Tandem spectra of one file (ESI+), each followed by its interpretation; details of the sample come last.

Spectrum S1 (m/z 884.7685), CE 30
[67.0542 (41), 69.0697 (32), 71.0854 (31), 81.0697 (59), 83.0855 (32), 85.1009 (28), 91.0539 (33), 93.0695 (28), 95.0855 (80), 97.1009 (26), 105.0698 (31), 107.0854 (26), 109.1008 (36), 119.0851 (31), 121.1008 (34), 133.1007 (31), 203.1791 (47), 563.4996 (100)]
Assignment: Composition C56H102NO6+; not identified further. Likely class: Glycerolipids. Retention time: 25.0 min.
Peak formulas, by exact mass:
  67.0542 = C5H7+
  69.0697 = C5H9+
  71.0854 = C5H11+
  81.0697 = C6H9+
  83.0855 = C6H11+
  85.1009 = C6H13+
  91.0539 = C7H7+
  93.0695 = C7H9+
  95.0855 = C7H11+
  97.1009 = C7H13+
  105.0698 = C8H9+
  107.0854 = C8H11+
  109.1008 = C8H13+
  119.0851 = C9H11+
  121.1008 = C9H13+
  133.1007 = C10H13+
  203.1791 = C15H23+

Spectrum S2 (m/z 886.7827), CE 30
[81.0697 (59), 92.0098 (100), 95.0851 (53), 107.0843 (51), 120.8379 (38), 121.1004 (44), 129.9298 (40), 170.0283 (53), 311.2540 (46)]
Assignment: Ion formula probably C56H104NO6+. Retention time: 24.7 min.
Peak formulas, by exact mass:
  81.0697 = C6H9+
  95.0851 = C7H11+
  107.0843 = C8H11+
  121.1004 = C9H13+

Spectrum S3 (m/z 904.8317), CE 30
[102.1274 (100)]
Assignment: Ion formula probably C57H110NO6+. Retention time: 24.8 min.

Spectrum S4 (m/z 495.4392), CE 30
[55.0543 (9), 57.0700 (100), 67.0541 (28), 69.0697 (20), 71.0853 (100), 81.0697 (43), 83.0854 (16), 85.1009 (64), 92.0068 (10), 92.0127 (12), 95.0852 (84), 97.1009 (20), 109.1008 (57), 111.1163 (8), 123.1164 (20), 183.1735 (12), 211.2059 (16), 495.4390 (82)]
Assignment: Ion formula probably C31H59O4+. Retention time: 24.8 min.
Peak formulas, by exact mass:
  55.0543 = C4H7+
  57.0700 = C4H9+
  67.0541 = C5H7+
  69.0697 = C5H9+
  71.0853 = C5H11+
  81.0697 = C6H9+
  83.0854 = C6H11+
  85.1009 = C6H13+
  95.0852 = C7H11+
  97.1009 = C7H13+
  109.1008 = C8H13+
  111.1163 = C8H15+
  123.1164 = C9H15+
  183.1735 = C12H23O+
  211.2059 = C14H27O+
  495.4390 = C31H59O4+ (precursor)

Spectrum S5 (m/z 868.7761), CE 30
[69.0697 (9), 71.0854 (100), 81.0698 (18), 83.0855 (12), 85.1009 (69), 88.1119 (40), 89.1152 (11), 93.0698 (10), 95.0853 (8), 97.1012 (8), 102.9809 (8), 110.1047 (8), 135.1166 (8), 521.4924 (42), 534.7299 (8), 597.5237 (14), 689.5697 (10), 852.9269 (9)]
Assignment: By mass alone: 135.1166 C10H15+, 97.1012 C7H13+, 95.0853 C7H11+, 93.0698 C7H9+, 88.1119 C5H14N+, 85.1009 C6H13+, 83.0855 C6H11+, 81.0698 C6H9+, 71.0854 C5H11+, 69.0697 C5H9+. Retention time: 25.4 min.

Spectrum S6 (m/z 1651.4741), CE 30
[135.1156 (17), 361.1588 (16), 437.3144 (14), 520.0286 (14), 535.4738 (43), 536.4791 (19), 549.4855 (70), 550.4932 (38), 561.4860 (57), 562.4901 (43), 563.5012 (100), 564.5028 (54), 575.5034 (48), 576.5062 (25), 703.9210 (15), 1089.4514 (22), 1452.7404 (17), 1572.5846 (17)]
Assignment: Ion formula probably C104H196NO12+. This ion alone may not settle the call. Some main peaks are unassigned, so the spectrum may be mixed. Retention time: 25.1 min.

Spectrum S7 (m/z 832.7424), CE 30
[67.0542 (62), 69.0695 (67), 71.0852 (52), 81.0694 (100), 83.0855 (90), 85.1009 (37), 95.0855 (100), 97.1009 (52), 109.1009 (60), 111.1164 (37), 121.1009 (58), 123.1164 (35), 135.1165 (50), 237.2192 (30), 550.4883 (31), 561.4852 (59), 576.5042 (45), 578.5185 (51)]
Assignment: Ion formula probably C53H99O6+. Retention time: 25.4 min.

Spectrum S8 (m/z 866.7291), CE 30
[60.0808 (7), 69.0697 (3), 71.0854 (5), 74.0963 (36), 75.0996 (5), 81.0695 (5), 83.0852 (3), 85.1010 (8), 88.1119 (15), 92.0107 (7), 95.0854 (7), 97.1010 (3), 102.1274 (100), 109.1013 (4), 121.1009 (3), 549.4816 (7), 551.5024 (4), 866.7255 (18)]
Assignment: Ion formula probably C54H98NaO6+. What was isolated is the M+1 isotope of that ion. The spectrum may be mixed. Retention time: 25.3 min.

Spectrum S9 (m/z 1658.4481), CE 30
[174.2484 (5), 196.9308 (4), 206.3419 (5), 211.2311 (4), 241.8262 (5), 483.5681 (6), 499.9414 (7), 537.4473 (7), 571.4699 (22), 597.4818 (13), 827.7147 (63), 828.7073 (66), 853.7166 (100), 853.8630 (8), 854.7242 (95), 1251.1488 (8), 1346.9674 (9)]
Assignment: Ion formula probably C106H193O12+. This ion alone may not settle the call. Some main peaks are unassigned, so the spectrum may be mixed. Retention time: 25.5 min.

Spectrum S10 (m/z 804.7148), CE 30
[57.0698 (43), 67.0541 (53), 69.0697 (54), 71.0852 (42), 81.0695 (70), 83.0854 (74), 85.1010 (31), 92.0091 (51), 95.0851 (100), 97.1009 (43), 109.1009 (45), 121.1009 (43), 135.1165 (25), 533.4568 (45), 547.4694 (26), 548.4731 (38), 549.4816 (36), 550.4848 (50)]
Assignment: Ion formula probably C51H95O6+. Retention time: 24.7 min.

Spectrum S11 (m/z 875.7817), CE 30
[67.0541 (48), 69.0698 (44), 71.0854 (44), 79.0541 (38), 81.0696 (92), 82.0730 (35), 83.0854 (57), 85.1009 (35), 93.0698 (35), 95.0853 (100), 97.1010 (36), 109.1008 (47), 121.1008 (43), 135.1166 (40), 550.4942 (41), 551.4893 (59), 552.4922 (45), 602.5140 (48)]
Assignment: Ion formula probably C54H103N2O6+. This ion alone may not settle the call. Retention time: 25.2 min.
Peak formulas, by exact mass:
  67.0541 = C5H7+
  69.0698 = C5H9+
  71.0854 = C5H11+
  79.0541 = C6H7+
  81.0696 = C6H9+
  83.0854 = C6H11+
  85.1009 = C6H13+
  93.0698 = C7H9+
  95.0853 = C7H11+
  97.1010 = C7H13+
  109.1008 = C8H13+
  121.1008 = C9H13+
  135.1166 = C10H15+
  602.5140 = C38H68NO4+

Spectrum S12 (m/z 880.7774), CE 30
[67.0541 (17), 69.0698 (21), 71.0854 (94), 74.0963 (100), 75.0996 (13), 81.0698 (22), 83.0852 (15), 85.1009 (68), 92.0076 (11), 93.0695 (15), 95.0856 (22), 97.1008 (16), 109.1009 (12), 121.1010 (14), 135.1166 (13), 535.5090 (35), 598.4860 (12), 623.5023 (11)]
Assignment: Ion formula probably C57H102NO5+. Retention time: 25.5 min.
Peak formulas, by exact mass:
  67.0541 = C5H7+
  69.0698 = C5H9+
  71.0854 = C5H11+
  81.0698 = C6H9+
  83.0852 = C6H11+
  85.1009 = C6H13+
  93.0695 = C7H9+
  95.0856 = C7H11+
  97.1008 = C7H13+
  109.1009 = C8H13+
  121.1010 = C9H13+
  135.1166 = C10H15+
  535.5090 = C38H65N+•
  623.5023 = C41H67O4+

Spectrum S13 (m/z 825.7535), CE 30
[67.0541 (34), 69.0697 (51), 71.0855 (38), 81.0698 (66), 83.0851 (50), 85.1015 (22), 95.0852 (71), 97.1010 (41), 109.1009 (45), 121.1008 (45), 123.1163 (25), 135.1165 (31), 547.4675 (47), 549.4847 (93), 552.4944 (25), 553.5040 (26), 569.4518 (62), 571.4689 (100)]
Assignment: By mass alone: 135.1165 C10H15+, 123.1163 C9H15+, 121.1008 C9H13+, 109.1009 C8H13+, 97.1010 C7H13+, 95.0852 C7H11+, 83.0851 C6H11+, 81.0698 C6H9+, 71.0855 C5H11+, 69.0697 C5H9+, 67.0541 C5H7+. The spectrum may be mixed. Retention time: 24.8 min.

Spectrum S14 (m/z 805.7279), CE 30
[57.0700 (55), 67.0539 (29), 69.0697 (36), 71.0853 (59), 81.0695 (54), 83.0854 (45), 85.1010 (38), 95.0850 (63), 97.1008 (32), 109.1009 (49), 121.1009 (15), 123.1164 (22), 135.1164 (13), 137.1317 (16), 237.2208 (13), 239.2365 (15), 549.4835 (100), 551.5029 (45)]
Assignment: Ion formula probably C51H97O6+. Retention time: 25.5 min.
Peak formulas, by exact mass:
  57.0700 = C4H9+
  67.0539 = C5H7+
  69.0697 = C5H9+
  71.0853 = C5H11+
  81.0695 = C6H9+
  83.0854 = C6H11+
  85.1010 = C6H13+
  95.0850 = C7H11+
  97.1008 = C7H13+
  109.1009 = C8H13+
  121.1009 = C9H13+
  123.1164 = C9H15+
  135.1164 = C10H15+
  137.1317 = C10H17+
  237.2208 = C16H29O+
  239.2365 = C16H31O+
  551.5029 = C35H67O4+

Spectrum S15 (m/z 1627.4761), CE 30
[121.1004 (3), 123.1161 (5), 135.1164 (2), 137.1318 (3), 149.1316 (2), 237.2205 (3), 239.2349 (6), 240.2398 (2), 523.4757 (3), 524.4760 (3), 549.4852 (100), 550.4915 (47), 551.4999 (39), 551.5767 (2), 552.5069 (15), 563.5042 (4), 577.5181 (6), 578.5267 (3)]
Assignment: Composition C102H196NO12+; not identified further. This ion alone may not settle the call. Some main peaks are unassigned, so the spectrum may be mixed. Retention time: 25.5 min.

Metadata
Organism or sample type: Mus musculus
Mass spectrometer: Thermo Q Exactive Orbitrap
Preparation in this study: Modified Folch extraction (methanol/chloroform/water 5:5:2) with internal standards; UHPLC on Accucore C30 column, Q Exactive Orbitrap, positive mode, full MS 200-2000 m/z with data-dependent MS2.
Dose: 100 uM
Strain: 3T3-L1
Material: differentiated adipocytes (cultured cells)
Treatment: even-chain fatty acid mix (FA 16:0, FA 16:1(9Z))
Genotype: wild type
Time: 96 h
Title: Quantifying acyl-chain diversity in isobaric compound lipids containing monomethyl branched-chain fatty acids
